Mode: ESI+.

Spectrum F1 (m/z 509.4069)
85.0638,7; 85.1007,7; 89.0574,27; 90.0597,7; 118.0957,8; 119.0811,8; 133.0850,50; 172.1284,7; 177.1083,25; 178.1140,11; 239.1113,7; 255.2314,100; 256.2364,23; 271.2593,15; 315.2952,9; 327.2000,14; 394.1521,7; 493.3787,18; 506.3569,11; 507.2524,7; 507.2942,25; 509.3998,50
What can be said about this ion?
Ion C27H57O8+, likely [M+H]+ of C27H56O8; structure open. This scan alone may not settle the call. (p = 0.77). Observed at 7.0 min.
Fragment ions: 85.0638 C5H9O+; 85.1007 C6H13+; 255.2314 C16H31O2+; 327.2000 C14H31O8+ (C13H26 lost); 509.3998 precursor
Candidates for C27H56O8 [M+H]+, with the chance of each: CCCCCCCCCCCCCOCCOCCOCCOCCOCCOCCOCCO (20%); CC(C)CCCCCCCCCCOCCOCCOCCOCCOCCOCCOCCO (8%); other (72%)

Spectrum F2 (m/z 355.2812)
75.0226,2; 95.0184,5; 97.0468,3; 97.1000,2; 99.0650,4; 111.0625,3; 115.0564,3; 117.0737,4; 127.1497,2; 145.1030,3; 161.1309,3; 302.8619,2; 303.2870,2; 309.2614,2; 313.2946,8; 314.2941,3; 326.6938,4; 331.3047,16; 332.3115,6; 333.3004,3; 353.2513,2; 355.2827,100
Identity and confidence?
Tentative composition C19H40NaO4+. Another ion of the same compound would help confirm this. Observed at 7.1 min.

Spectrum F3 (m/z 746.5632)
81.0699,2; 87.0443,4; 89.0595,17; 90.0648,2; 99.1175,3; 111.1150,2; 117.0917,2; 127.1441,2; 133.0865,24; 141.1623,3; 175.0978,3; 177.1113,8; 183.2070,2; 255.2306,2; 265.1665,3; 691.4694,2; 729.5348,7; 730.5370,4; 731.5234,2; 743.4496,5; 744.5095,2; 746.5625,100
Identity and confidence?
Ion C37H80NO13+, likely [M+NH4]+ of C37H76O13; structure open. (p = 0.74). Observed at 6.9 min.
Fragment ions: 81.0699 C6H9+; 87.0443 C4H7O2+; 89.0595 C4H9O2+; 99.1175 C7H15+; 117.0917 C6H13O2+; 133.0865 C6H13O3+; 177.1113 C8H17O4+; 255.2306 C16H31O2+; 265.1665 C15H23NO3+•; 729.5348 C37H77O13+ (NH3 lost); 746.5625 precursor
Candidates for C37H76O13 [M+NH4]+, with the chance of each: CCCCCCCCCCCCCOCCOCCOCCOCCOCCOCCOCCOCCOCCOCCOCCOCCO (32%); CC(C)CCCCCCCCCCOCCOCCOCCOCCOCCOCCOCCOCCOCCOCCOCCOCCO (8%); other (60%)

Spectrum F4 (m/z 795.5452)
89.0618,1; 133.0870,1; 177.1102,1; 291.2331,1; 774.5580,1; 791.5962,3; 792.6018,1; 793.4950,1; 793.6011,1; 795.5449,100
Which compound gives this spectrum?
Composition C39H80NaO14+; not identified further. Another ion of the same compound would help confirm this. Observed at 6.9 min.

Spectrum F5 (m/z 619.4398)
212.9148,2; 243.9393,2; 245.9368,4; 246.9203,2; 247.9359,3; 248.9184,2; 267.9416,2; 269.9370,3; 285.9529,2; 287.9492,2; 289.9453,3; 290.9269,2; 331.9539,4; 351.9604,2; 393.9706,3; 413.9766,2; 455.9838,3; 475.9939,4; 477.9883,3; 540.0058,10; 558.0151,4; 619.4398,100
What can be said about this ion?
Tentative composition C31H64NaO10+. Another ion of the same compound would help confirm this. Observed at 7.0 min.

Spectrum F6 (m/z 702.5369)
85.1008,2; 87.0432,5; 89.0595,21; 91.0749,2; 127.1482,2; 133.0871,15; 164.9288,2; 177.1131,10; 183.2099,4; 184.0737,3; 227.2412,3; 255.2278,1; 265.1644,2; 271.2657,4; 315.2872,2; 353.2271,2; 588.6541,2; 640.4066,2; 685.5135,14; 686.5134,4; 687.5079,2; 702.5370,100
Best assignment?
Tentative composition C35H76NO12+. This scan alone may not settle the call. Observed at 6.9 min.

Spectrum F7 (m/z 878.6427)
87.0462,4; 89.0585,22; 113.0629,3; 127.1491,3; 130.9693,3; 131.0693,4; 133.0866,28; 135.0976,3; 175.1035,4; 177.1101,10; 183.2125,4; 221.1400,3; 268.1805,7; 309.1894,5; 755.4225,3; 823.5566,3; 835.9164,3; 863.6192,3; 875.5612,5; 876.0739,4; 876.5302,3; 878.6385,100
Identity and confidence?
Tentative composition C43H92NO16+. Observed at 6.9 min.

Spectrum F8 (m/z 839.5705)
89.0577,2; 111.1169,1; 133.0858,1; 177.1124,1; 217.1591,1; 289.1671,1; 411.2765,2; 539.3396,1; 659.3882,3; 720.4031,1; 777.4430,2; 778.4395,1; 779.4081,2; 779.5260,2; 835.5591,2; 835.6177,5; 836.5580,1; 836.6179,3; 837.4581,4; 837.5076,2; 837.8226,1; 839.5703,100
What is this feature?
Tentative composition C41H84NaO15+. Another ion of the same compound would help confirm this. Observed at 6.9 min.

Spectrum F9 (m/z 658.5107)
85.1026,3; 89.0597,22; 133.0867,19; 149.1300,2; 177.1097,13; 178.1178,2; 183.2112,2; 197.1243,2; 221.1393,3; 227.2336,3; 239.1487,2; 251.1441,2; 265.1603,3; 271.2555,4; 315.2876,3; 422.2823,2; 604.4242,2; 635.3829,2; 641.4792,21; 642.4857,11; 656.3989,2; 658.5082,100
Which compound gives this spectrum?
Composition C33H72NO11+; not identified further. This scan alone may not settle the call. Observed at 7.0 min.

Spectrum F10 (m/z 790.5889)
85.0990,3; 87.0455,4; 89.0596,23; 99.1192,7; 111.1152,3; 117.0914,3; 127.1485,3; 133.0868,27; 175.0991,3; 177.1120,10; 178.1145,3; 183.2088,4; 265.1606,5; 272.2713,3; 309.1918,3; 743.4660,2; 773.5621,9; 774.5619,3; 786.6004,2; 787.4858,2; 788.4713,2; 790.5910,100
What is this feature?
Ion C39H84NO14+, likely [M+NH4]+ of C39H80O14; structure open. This scan alone may not settle the call. (p = 0.88). Observed at 6.9 min.
Fragment ions: 89.0596 C4H9O2+; 117.0914 C6H13O2+; 127.1485 C9H19+; 133.0868 C6H13O3+; 175.0991 C11H13NO+•; 177.1120 C8H17O4+; 309.1918 C14H29O7+; 773.5621 C39H81O14+ (NH3 lost); 790.5910 precursor
Candidates for C39H80O14 [M+NH4]+, with the chance of each: CCCCCCCCCCCCCOCCOCCOCCOCCOCCOCCOCCOCCOCCOCCOCCOCCOCCO (28%); other (72%)

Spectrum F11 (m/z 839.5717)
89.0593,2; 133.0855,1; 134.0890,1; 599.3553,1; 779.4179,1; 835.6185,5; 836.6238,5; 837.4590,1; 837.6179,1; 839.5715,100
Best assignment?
Tentative composition C41H84NaO15+. Another ion of the same compound would help confirm this. Observed at 6.9 min.

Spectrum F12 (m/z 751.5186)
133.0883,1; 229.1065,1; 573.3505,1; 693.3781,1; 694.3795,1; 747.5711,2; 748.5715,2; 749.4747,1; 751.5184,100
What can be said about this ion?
Composition C37H76NaO13+; not identified further. Another ion of the same compound would help confirm this. Observed at 6.9 min.

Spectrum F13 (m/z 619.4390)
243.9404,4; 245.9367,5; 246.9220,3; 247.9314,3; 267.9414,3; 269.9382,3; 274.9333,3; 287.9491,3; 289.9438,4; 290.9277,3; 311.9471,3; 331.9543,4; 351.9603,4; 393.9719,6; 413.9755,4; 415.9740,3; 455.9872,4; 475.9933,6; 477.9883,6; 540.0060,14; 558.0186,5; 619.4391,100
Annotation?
Tentative composition C31H64NaO10+. Another ion of the same compound would help confirm this. Observed at 6.9 min.

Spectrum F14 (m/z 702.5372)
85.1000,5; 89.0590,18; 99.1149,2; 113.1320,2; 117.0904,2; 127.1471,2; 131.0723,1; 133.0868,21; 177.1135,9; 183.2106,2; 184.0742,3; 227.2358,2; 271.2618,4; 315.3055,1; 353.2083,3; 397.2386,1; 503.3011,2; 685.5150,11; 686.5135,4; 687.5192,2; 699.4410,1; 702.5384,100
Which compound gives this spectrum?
Tentative composition C35H76NO12+. This scan alone may not settle the call. Observed at 6.9 min.

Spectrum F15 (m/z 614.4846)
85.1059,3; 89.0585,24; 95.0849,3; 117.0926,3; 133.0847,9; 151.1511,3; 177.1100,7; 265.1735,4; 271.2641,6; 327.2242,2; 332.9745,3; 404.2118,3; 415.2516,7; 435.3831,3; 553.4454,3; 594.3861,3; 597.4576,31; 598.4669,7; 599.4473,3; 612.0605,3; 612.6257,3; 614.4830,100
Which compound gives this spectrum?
Ion C31H68NO10+, likely [M+NH4]+ of C31H64O10; structure open. Observed at 7.0 min.

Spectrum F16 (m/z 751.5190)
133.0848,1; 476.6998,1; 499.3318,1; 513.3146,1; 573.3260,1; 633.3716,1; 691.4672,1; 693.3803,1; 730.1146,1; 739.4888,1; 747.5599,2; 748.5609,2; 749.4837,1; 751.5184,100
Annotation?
Tentative composition C37H76NaO13+. Another ion of the same compound would help confirm this. Observed at 6.9 min.

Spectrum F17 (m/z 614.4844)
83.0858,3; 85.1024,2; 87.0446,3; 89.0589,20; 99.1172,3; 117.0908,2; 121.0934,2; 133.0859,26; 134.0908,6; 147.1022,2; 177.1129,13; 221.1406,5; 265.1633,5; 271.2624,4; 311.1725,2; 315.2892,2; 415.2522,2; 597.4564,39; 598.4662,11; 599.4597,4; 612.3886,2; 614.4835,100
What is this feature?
Tentatively CCCCCCCCCCCCCOCCOCCOCCOCCOCCOCCOCCOCCOCCO or a related isomer (C31H64O10, [M+NH4]+). (p = 0.51). Observed at 7.0 min.
Fragment ions: 83.0858 C6H11+; 87.0446 C4H7O2+; 89.0589 C4H9O2+; 99.1172 C7H15+; 117.0908 C6H13O2+; 133.0859 C6H13O3+; 147.1022 C7H15O3+; 177.1129 C8H17O4+; 221.1406 C13H19NO2+•; 265.1633 C12H25O6+; 271.2624 C17H35O2+; 315.2892 C19H39O3+; 415.2522 C18H39O10+ (C13H29N lost); 597.4564 C31H65O10+ (NH3 lost); 614.4835 precursor
Candidates for C31H64O10 [M+NH4]+, with the chance of each: CCCCCCCCCCCCCOCCOCCOCCOCCOCCOCCOCCOCCOCCO (37%); CC(C)CCCCCCCCCCOCCOCCOCCOCCOCCOCCOCCOCCOCCO (6%); CCCCCCCCCCC(C)COCCOCCOCCOCCOCCOCCOCCOCCOCCO (4%); other (53%)

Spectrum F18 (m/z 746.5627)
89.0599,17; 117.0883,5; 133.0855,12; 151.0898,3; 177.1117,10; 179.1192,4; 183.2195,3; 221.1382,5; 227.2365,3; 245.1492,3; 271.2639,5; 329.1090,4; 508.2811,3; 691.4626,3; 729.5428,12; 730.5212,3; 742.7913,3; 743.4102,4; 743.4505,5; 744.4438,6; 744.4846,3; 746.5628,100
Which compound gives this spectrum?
Ion C37H80NO13+, likely [M+NH4]+ of C37H76O13; structure open. Observed at 6.9 min.

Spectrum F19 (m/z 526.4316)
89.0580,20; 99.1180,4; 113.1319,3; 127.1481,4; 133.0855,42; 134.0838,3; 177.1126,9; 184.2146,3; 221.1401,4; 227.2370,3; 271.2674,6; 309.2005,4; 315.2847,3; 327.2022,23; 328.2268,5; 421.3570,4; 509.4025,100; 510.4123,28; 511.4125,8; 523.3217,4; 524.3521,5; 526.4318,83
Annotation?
Ion C27H60NO8+, likely [M+NH4]+ of C27H56O8; structure open. (p = 0.89). Observed at 7.0 min.
Fragment ions: 327.2022 C14H31O8+ (C13H29N lost); 509.4025 C27H57O8+ (NH3 lost); 526.4318 precursor
Candidates for C27H56O8 [M+NH4]+, with the chance of each: CCCCCCCCCCCCCOCCOCCOCCOCCOCCOCCOCCO (23%); CC(C)CCCCCCCCCCOCCOCCOCCOCCOCCOCCOCCO (16%); other (61%)

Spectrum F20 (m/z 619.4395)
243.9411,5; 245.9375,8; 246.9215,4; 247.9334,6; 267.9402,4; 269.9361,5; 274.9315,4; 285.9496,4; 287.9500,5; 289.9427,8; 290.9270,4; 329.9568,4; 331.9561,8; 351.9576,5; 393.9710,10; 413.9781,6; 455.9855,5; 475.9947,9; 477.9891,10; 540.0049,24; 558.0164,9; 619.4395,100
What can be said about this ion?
Tentative composition C31H64NaO10+. Another ion of the same compound would help confirm this. Observed at 6.9 min.

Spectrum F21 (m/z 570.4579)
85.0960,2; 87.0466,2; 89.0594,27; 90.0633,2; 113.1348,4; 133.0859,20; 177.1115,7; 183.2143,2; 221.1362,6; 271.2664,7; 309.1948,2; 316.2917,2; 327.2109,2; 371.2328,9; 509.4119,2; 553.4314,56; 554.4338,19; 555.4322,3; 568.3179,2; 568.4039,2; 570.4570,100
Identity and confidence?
Ion C29H64NO9+, likely [M+NH4]+ of C29H60O9; structure open. This scan alone may not settle the call. (p = 0.70). Observed at 7.0 min.
Fragment ions: 89.0594 C4H9O2+; 133.0859 C6H13O3+; 177.1115 C8H17O4+; 553.4314 C29H61O9+ (NH3 lost); 570.4570 precursor

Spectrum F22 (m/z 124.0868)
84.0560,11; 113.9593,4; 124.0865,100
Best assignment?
Ion C6H10N3+, likely [M+H]+ of C6H9N3; structure open. This scan alone may not settle the call. (p = 0.85). Observed at 7.0 min.
Fragment ions: 84.0560 C3H6N3+ (C3H4 lost); 124.0865 precursor
Candidates for C6H9N3 [M+H]+, with the chance of each: 2-amino-4,6-dimethylpyrimidine, Cc1cc(C)nc(N)n1 (38%); 2,5-dimethylpyrimidin-4-amine, Cc1ncc(C)c(N)n1 (3%); 2,4,6-trimethyl-1,3,5-triazine, Cc1nc(C)nc(C)n1 (3%); other (56%)

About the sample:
Sample origin: Homo sapiens
Acquired on: maXis impact HD
Preparation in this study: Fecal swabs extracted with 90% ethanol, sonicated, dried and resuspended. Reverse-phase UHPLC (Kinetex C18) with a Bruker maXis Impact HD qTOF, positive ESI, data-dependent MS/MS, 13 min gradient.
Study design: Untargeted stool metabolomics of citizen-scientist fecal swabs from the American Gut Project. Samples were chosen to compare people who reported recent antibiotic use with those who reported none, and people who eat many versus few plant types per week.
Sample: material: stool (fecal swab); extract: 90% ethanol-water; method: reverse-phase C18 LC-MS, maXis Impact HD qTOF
Study: American Gut Phase 1 - Metabolomics
Keywords: human, stool, fecal, metabolome
